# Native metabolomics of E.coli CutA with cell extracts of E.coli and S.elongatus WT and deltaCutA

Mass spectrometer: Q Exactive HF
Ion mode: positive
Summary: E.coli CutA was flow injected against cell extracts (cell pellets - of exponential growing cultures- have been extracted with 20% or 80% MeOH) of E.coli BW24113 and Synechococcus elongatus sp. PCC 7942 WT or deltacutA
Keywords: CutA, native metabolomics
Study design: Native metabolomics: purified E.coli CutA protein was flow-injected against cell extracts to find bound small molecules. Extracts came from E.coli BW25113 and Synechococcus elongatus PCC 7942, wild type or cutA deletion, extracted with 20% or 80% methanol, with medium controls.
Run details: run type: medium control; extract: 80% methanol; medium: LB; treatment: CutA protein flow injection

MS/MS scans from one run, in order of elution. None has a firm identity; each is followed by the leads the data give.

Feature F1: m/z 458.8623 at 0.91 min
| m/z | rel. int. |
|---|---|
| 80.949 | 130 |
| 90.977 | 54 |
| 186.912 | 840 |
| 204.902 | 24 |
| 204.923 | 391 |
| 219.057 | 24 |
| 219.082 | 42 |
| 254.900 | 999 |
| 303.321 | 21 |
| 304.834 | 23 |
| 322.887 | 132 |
Reads as inorganic or metal-containing ion. Confidence 0.80.

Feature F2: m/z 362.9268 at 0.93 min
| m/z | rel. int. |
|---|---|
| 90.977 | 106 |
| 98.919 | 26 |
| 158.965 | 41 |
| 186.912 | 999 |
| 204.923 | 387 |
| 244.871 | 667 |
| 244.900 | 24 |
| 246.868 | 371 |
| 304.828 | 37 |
Reads as inorganic or metal-containing ion. Confidence 0.80.

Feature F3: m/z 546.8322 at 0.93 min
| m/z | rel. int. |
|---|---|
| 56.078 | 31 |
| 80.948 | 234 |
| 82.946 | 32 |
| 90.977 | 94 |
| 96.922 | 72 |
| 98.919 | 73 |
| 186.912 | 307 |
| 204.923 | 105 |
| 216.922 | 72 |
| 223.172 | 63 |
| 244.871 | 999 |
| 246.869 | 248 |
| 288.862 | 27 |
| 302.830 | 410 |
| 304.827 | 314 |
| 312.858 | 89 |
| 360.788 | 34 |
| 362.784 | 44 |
Reads as inorganic or metal-containing ion. Confidence 0.80.

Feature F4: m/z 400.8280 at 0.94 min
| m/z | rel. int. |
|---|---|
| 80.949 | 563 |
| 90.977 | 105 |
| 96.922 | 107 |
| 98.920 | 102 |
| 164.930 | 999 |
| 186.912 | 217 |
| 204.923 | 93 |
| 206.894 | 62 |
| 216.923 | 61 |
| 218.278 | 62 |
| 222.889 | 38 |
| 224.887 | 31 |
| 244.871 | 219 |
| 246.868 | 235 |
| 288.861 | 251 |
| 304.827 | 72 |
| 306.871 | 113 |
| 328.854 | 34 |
Reads as inorganic or metal-containing ion. Confidence 0.80.

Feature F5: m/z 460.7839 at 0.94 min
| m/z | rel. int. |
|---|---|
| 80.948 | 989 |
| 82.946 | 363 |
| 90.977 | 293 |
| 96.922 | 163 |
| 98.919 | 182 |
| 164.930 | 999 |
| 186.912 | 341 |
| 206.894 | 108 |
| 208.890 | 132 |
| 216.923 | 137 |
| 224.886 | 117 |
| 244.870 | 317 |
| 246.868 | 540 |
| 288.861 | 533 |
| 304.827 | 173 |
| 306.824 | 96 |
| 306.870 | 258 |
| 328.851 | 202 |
Reads as inorganic or metal-containing ion. Confidence 0.65.

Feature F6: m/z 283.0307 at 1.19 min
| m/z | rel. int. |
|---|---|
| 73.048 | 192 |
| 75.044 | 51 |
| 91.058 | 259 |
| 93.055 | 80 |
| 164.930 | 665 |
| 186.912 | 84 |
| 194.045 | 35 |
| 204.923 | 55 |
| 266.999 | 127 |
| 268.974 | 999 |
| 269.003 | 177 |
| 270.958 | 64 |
Low-mass fragments fit 93.055 C3H9O3+, 75.044 C3H7O2+. No confident formula. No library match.

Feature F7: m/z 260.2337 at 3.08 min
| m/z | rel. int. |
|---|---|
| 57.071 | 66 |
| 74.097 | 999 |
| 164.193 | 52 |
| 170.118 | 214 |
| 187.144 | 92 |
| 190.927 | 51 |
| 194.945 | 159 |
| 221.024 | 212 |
Low-mass fragments fit 74.097 C4H12N+. No confident formula. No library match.

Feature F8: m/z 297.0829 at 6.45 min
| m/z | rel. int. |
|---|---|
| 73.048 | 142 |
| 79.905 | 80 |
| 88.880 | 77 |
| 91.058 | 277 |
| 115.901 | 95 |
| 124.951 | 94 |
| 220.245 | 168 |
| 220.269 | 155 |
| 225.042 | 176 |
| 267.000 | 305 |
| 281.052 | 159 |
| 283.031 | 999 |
Probably not a sample metabolite as such: iron adduct ion, FeC10H25O4S+. Confidence 0.68.

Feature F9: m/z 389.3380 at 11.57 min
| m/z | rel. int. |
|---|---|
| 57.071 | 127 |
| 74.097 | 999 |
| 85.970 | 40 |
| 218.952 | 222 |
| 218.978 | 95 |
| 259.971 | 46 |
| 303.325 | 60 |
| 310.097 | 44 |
Low-mass fragments fit 74.097 C4H12N+. Tentative formulas, best first: C21H45N2O4+ 0.28. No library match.

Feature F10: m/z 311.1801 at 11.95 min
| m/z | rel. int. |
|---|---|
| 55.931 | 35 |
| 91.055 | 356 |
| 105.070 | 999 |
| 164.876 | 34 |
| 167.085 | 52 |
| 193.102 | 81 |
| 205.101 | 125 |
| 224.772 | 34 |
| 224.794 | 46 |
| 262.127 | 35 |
Tentative formulas, best first: C24H23+ 0.80; C16H27N2O2S+ 0.10. Under C24H23+: fragment formulas: 205.101 C16H13+, 193.102 C15H13+, 167.085 C13H11+, 105.070 C8H9+, 91.055 C7H7+. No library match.

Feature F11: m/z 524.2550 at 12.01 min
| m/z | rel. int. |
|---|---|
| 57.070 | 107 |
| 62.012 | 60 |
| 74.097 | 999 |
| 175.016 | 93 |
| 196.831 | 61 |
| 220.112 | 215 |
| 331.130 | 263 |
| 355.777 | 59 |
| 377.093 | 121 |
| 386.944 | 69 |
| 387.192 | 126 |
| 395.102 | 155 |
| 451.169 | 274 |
Low-mass fragments fit 74.097 C4H12N+, 57.070 C4H9+. No confident formula. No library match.

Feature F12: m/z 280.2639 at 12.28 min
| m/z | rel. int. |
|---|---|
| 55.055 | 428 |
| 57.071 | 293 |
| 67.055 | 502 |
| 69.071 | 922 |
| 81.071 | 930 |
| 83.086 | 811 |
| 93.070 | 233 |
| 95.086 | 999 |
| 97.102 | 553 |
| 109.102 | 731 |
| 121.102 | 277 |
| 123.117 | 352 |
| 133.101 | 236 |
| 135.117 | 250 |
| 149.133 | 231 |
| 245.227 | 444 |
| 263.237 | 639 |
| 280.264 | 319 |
Ion formula C18H34NO+; adduct and structure open. Likely class: Fatty Acyls. Confidence 1.00.
Peak assignments: 280.264 C18H34NO+ precursor; 263.237 C18H31O+ (NH3 lost); 245.227 C18H29+ (H2O + NH3 lost); 149.133 C11H17+ (C7H17NO lost); 135.117 C10H15+ (C8H19NO lost); 133.101 C10H13+ (C8H21NO lost); 123.117 C9H15+ (C9H19NO lost); 121.102 C9H13+ (C9H21NO lost); 109.102 C8H13+ (C10H21NO lost); 97.102 C7H13+ (C11H21NO lost); 95.086 C7H11+ (C11H23NO lost); 93.070 C7H9+ (C11H25NO lost); 83.086 C6H11+ (C12H23NO lost); 81.071 C6H9+ (C12H25NO lost); 69.071 C5H9+; 67.055 C5H7+; 57.071 C4H9+; 55.055 C4H7+

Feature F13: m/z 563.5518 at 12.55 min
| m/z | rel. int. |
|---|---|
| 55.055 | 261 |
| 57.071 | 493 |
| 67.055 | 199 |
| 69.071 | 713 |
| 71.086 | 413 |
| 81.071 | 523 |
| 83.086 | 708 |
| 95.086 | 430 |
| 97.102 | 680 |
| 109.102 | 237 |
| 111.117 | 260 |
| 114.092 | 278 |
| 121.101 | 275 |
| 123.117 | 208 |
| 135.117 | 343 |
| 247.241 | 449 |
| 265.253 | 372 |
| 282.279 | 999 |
Ion formula C36H71N2O2+; adduct and structure open. Likely class: Fatty Acyls. Confidence 1.00.
Peak assignments: 265.253 C18H33O+; 135.117 C10H15+; 123.117 C9H15+; 121.101 C9H13+; 114.092 C6H12NO+; 111.117 C8H15+; 109.102 C8H13+; 97.102 C7H13+; 95.086 C7H11+; 83.086 C6H11+; 81.071 C6H9+; 71.086 C5H11+; 69.071 C5H9+; 67.055 C5H7+; 57.071 C4H9+; 55.055 C4H7+

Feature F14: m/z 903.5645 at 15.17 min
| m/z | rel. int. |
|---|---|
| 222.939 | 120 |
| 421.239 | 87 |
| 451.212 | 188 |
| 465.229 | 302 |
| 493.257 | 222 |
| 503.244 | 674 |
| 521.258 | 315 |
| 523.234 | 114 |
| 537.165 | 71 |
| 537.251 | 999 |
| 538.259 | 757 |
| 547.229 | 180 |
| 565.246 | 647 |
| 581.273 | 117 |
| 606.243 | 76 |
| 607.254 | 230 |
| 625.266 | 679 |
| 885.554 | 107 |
Tentatively C=Cc1c(C)c2cc3nc(c4c5nc(cc6[nH]c(cc1[nH]2)c(C)c6CC)C(C)=C5C(=O)OC4(O)C(=O)OC)C(CCC(=O)OCC=C(C)CCCC(C)CCCC(C)CCCC(C)C)C3C or a related isomer (C55H74N4O7, [M+H]+). Confidence 0.60.
Candidates for C55H74N4O7 [M+H]+, with the chance of each: 0.60 C=Cc1c(C)c2cc3nc(c4c5nc(cc6[nH]c(cc1[nH]2)c(C)c6CC)C(C)=C5C(=O)OC4(O)C(=O)OC)C(CCC(=O)OCC=C(C)CCCC(C)CCCC(C)CCCC(C)C)C3C; 0.40 not listed
Peak assignments: 565.246 C33H33N4O5+; 538.259 C29H36N3O7+; 537.251 C32H33N4O4+; 523.234 C28H33N3O7+•; 521.258 C32H33N4O3+; 451.212 C25H29N3O5+•; 421.239 C27H33O4+

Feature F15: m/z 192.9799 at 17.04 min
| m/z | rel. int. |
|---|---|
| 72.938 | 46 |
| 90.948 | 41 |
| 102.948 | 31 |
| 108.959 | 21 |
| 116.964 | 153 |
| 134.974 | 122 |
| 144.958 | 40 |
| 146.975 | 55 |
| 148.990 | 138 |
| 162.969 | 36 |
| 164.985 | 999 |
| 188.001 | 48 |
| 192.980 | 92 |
Reads as inorganic or metal-containing ion. Confidence 0.80.

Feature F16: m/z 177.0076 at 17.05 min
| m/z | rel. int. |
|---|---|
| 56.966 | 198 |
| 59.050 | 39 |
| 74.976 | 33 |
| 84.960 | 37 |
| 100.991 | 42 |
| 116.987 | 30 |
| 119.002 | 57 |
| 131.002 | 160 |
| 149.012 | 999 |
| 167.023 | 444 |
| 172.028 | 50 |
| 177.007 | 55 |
Probably not a sample metabolite as such: calcium adduct ion, CaC4H9O5+. Confidence 0.97.
